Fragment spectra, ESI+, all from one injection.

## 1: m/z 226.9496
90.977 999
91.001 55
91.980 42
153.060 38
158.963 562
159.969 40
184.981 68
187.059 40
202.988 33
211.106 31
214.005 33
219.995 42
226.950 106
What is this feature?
Likely inorganic or metal-containing ion. It comes off at 14.5 min.

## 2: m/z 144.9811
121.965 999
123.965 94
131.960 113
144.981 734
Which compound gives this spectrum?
Likely inorganic or metal-containing ion. It comes off at 14.6 min.

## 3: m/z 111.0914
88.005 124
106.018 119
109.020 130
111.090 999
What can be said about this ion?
Best ion formula, uncertain: C6H11N2+. It comes off at 14.6 min.

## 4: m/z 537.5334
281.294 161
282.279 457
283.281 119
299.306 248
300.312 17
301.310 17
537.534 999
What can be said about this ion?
[M+H]+ of C34H68N2O2; a weak lead is N-[2-(hexadecanoylamino)ethyl]hexadecanamide, CCCCCCCCCCCCCCCC(=O)NCCNC(=O)CCCCCCCCCCCCCCC or something close to it. Likely class: Fatty Acyls. It comes off at 14.3 min.
Fragment ions: 537.534: precursor | 299.306: C18H39N2O+ | 282.279: C18H36NO+ | 281.294: C18H37N2+
Chance of each structure for C34H68N2O2 [M+H]+: N-[2-(hexadecanoylamino)ethyl]hexadecanamide, CCCCCCCCCCCCCCCC(=O)NCCNC(=O)CCCCCCCCCCCCCCC 0.66 | something else 0.34

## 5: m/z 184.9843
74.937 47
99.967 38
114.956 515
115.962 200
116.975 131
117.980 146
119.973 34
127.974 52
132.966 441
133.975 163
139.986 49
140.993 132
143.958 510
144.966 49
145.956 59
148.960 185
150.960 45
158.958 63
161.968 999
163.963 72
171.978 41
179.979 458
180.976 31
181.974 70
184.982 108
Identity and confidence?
Likely inorganic or metal-containing ion. It comes off at 14.6 min.

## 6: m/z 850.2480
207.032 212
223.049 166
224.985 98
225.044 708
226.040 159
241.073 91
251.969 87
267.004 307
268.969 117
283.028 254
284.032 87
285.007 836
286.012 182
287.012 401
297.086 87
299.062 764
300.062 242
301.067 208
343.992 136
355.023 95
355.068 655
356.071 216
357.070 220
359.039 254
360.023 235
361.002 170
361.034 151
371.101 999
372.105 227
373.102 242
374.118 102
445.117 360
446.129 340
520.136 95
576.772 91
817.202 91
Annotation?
Likely siloxane background ion. It comes off at 13.4 min.

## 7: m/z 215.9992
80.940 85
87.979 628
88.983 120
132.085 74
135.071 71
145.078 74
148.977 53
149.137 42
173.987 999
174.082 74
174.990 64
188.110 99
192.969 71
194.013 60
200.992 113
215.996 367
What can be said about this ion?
Likely inorganic or metal-containing ion. This scan alone may not settle the call. It comes off at 14.2 min.

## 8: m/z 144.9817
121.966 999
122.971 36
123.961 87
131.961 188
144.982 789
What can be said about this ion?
Likely inorganic or metal-containing ion. It comes off at 13.8 min.

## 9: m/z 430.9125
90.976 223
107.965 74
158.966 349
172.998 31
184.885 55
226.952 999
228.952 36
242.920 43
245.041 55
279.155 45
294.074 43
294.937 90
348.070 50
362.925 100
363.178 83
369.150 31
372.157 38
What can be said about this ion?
Likely inorganic or metal-containing ion. It comes off at 14.6 min.

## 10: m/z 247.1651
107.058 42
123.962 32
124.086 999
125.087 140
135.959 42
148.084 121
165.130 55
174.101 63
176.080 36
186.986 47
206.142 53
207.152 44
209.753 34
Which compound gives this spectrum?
Composition C12H19N6+; not identified further. This scan alone may not settle the call. It comes off at 14.6 min.
Fragment ions: 174.101: C10H12N3+ loss of C2H7N3 | 124.086: C6H10N3+ loss of C6H9N3

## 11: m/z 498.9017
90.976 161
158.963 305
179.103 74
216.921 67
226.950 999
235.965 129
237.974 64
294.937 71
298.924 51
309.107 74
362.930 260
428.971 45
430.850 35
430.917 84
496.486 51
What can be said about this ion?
Likely inorganic or metal-containing ion. It comes off at 14.6 min.

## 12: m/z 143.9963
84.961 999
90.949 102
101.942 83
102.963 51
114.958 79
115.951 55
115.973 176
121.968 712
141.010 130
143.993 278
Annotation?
Likely inorganic or metal-containing ion. This scan alone may not settle the call. It comes off at 14.8 min.

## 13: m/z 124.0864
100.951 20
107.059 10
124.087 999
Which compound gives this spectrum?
Best ion formula, uncertain: C6H10N3+. This scan alone may not settle the call. It comes off at 14.4 min.

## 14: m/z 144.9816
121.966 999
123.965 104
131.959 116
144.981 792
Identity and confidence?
Likely inorganic or metal-containing ion. It comes off at 13.2 min.

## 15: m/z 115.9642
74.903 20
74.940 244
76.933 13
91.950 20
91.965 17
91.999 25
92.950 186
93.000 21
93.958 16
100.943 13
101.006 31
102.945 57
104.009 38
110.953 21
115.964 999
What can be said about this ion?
Likely inorganic or metal-containing ion. It comes off at 14.7 min.

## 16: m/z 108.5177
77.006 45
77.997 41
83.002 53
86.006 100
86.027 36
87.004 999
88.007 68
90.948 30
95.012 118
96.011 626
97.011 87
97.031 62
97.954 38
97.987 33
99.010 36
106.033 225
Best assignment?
Likely inorganic or metal-containing ion. This scan alone may not settle the call. It comes off at 14.8 min.

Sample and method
Instrument: maXis 4G
Run type: blank
Study: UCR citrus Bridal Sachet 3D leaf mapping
Keywords: citrus, orange, HLB, greening, leaf
Repository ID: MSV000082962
